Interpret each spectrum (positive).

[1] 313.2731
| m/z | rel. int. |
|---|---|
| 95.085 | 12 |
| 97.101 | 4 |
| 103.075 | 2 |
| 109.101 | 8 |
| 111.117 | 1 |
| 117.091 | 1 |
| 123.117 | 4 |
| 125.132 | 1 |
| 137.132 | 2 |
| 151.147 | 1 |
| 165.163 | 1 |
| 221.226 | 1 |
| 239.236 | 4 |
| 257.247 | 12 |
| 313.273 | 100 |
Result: Probably MG 16:0, C19H38O4, as [M+H-H2O]+. Retention time: 60.8 min.
Assigned peaks: 313.273 precursor; 257.247 C16H33O2+ (C3H4O lost); 239.236 C16H31O+ (C3H6O2 lost); 221.226 C16H29+ (C3H8O3 lost); 165.163 C12H21+; 151.147 C11H19+; 137.132 C10H17+; 125.132 C9H17+; 123.117 C9H15+; 117.091 C6H13O2+; 111.117 C8H15+; 109.101 C8H13+; 103.075 C5H11O2+; 97.101 C7H13+; 95.085 C7H11+

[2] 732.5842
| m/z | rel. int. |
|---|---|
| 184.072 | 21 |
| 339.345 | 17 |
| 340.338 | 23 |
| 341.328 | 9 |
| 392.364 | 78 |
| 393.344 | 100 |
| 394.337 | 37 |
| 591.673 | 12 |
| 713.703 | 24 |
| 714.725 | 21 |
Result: Composition C41H83NO7P+; not identified further. This scan alone may not settle the call. Much of the strong signal is not assigned to this ion. Retention time: 60.8 min.

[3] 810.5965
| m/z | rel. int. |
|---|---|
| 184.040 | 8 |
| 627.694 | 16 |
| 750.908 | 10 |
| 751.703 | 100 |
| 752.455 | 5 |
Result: Ion formula probably C46H85NO8P+. Much of the strong signal is not assigned to this ion. Retention time: 60.9 min.

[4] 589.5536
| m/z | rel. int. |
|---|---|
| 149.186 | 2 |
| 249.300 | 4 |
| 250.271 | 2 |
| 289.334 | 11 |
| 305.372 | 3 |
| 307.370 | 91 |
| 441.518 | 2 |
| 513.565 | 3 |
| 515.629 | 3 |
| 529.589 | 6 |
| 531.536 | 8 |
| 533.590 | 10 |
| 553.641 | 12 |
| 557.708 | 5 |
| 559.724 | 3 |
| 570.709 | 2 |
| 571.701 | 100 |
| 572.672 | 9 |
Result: Composition C39H73O3+; not identified further. This scan alone may not settle the call. Much of the strong signal is not assigned to this ion. Retention time: 60.9 min.

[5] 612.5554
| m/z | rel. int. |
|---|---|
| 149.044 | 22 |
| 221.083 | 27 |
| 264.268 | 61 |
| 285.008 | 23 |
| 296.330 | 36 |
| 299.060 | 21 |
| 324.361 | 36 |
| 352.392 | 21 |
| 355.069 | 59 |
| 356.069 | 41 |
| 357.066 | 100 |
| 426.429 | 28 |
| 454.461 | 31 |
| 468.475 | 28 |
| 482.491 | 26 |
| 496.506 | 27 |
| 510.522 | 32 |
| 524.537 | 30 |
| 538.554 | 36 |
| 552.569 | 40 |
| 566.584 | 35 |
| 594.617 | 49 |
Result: Ion formula probably C37H74NO5+. This scan alone may not settle the call. Retention time: 60.9 min.
Assigned peaks: 538.554 C35H72NO2+ (C2H2O3 lost); 524.537 C34H70NO2+ (C3H4O3 lost); 510.522 C33H68NO2+; 496.506 C32H66NO2+; 482.491 C31H64NO2+; 468.475 C30H62NO2+; 454.461 C29H60NO2+; 426.429 C27H56NO2+; 352.392 C24H50N+; 324.361 C22H46N+; 296.330 C20H42N+; 264.268 C18H34N+; 149.044 C5H9O5+

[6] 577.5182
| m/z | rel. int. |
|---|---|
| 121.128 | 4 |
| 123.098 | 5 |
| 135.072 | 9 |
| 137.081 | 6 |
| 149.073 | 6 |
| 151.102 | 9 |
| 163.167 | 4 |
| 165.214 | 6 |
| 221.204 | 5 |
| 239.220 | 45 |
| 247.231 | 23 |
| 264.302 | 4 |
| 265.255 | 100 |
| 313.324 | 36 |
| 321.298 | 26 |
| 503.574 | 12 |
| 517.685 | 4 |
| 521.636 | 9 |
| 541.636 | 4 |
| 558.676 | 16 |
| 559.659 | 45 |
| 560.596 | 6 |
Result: Ion formula probably C37H69O4+. This scan alone may not settle the call. Retention time: 61.0 min.

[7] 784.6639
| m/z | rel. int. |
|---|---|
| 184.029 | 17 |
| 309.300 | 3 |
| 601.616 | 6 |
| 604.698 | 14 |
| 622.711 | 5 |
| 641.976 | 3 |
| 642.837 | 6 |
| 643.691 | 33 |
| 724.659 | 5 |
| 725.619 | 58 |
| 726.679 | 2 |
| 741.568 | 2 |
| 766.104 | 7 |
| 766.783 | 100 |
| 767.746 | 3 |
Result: Ion formula probably C46H90NO8+. This scan alone may not settle the call. Much of the strong signal is not assigned to this ion. Retention time: 61.0 min.

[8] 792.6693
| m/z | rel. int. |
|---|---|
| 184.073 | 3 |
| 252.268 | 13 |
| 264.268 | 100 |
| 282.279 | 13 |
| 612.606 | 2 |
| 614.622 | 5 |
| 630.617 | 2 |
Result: Tentatively the lipid HexCer 42:2;O2 (C48H91NO8, [M+H-H2O]+). Retention time: 61.0 min.
Assigned peaks: 614.622 C42H80NO+; 282.279 C18H36NO+; 264.268 C18H34N+; 252.268 C17H34N+

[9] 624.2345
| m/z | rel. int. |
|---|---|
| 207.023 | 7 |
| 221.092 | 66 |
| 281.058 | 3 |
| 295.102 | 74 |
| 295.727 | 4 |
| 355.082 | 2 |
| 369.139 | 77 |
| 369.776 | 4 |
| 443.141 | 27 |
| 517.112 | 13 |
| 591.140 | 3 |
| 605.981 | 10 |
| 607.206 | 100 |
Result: Reads as siloxane background ion. This scan alone may not settle the call. Retention time: 61.1 min.

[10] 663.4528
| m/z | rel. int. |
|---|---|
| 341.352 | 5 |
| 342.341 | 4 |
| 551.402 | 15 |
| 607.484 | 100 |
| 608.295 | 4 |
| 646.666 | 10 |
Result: Composition C42H64O4P+; not identified further. This scan alone may not settle the call. Much of the strong signal is not assigned to this ion. Retention time: 61.4 min.

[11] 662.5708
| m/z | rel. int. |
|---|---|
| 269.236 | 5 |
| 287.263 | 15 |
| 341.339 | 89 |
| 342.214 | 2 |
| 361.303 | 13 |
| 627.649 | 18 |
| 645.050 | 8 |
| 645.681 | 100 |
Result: Ion formula probably C41H76NO5+. Another ion of the same compound would help confirm this. Much of the strong signal is not assigned to this ion. Retention time: 61.4 min.

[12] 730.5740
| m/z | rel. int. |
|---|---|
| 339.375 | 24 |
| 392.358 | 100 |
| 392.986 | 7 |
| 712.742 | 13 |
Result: Ion formula probably C41H81NO7P+. This scan alone may not settle the call. Retention time: 61.4 min.

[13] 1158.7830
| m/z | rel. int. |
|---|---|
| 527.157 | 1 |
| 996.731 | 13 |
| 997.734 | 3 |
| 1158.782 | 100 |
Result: Tentatively CCCCCCCCCCCCCC=CC(O)C(COC1OC(CO)C(O)C(OC2OC(CO)C(O)C(O)C2O)C1OC1OC(CO)C(O)C(O)C1O)NC(=O)CCCCCCCCCCCCCCCCCCCCCCC or a related isomer (C60H113NO18, [M+Na]+). Likely class: Sphingolipids. Retention time: 61.5 min.
Assigned peaks: 1158.782 precursor; 996.731 C54H103NNaO13+
Chance of each structure for C60H113NO18 [M+Na]+: CCCCCCCCCCCCCC=CC(O)C(COC1OC(CO)C(O)C(OC2OC(CO)C(O)C(O)C2O)C1OC1OC(CO)C(O)C(O)C1O)NC(=O)CCCCCCCCCCCCCCCCCCCCCCC: 0.28; CCCCCCCCCCCCCC=CC(O)C(COC1OC(COC2OC(CO)C(OC3OC(CO)C(O)C(O)C3O)C(O)C2O)C(O)C(O)C1O)NC(=O)CCCCCCCCCCCCCCCCCCCCCCC: 0.09; CCCCCCCCCCCCCC=CC(O)C(COC1OC(CO)C(OC2OC(CO)C(OC3OC(CO)C(O)C(O)C3O)C(O)C2O)C(O)C1O)NC(=O)CCCCCCCCCCCCCCCCCCCCCCC: 0.07; iGb3Cer d18:1/24:0, CCCCCCCCCCCCCC=CC(O)C(COC1OC(CO)C(OC2OC(CO)C(O)C(OC3OC(CO)C(O)C(O)C3O)C2O)C(O)C1O)NC(=O)CCCCCCCCCCCCCCCCCCCCCCC: 0.05; other: 0.51

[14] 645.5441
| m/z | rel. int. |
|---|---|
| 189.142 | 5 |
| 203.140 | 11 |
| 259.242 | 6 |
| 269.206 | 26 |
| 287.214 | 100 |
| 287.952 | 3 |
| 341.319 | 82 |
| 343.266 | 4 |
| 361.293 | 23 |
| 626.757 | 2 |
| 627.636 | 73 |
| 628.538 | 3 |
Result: Composition C41H73O5+; not identified further. This scan alone may not settle the call. Much of the strong signal is not assigned to this ion. Retention time: 61.5 min.

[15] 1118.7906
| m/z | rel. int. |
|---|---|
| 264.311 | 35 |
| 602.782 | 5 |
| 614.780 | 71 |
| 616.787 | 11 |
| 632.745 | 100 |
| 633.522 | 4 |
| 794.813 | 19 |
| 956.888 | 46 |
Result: Composition C60H112NO17+; not identified further. This scan alone may not settle the call. Much of the strong signal is not assigned to this ion. Retention time: 61.5 min.

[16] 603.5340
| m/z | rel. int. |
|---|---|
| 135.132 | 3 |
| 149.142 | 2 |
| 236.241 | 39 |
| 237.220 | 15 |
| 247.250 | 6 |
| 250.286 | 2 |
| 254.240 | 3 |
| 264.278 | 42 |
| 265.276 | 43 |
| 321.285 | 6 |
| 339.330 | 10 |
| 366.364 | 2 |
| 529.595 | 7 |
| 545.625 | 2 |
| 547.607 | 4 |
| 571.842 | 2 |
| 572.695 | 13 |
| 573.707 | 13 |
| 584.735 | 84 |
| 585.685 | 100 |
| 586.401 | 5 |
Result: Ion formula probably C39H71O4+. Much of the strong signal is not assigned to this ion. Retention time: 61.5 min.

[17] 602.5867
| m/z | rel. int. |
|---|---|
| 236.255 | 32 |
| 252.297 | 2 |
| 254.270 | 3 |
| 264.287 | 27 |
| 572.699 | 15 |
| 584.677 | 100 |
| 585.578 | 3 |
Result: Composition C40H76NO2+; not identified further. This scan alone may not settle the call. Much of the strong signal is not assigned to this ion. Retention time: 61.6 min.

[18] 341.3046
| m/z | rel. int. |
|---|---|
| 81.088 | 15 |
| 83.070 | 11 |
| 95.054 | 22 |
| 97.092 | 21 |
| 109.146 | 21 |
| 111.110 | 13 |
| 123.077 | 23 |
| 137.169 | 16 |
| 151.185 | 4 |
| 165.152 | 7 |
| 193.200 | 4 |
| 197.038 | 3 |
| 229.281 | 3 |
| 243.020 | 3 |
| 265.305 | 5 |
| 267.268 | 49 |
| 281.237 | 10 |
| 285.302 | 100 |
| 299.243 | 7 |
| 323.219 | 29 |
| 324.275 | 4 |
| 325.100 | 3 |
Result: Ion formula probably C21H41O3+. May be an in-source fragment. Retention time: 61.7 min.

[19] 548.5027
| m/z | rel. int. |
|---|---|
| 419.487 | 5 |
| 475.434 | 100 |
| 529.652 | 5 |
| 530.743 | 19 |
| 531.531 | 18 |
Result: Probably Cer 35:3;O2, C35H65NO3, as [M+H]+. This scan alone may not settle the call. Retention time: 61.8 min.
Assigned peaks: 475.434 C31H57NO2+•

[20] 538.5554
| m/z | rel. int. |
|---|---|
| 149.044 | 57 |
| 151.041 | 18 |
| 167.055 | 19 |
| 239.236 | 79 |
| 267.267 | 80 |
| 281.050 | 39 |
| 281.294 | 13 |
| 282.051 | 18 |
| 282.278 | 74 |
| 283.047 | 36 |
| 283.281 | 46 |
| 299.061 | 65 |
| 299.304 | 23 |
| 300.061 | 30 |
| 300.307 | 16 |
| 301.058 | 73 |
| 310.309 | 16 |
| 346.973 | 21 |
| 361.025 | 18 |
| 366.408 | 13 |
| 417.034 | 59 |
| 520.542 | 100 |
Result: Mass differences fit H2O to 520.542. Retention time: 61.9 min.

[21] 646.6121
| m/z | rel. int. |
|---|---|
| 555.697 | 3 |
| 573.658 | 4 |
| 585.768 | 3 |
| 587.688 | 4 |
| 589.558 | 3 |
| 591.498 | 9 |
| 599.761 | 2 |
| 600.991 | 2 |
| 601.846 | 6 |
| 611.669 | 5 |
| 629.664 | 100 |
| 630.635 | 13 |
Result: Ion formula probably C42H80NO3+. This scan alone may not settle the call. Much of the strong signal is not assigned to this ion. Retention time: 62.0 min.

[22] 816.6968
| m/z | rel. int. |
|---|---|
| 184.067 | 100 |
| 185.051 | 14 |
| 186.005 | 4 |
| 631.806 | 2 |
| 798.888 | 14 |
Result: Ion formula probably C46H95N3O6P+. Retention time: 62.1 min.

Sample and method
Species: Homo sapiens
MS platform: LTQ Orbitrap Velos
Sample: material: primary lung fibroblasts; time: 48 h; treatment: icMERS-CoV infection; method: lipidomics LC-MS/MS, HSST3 column, positive mode
Dataset: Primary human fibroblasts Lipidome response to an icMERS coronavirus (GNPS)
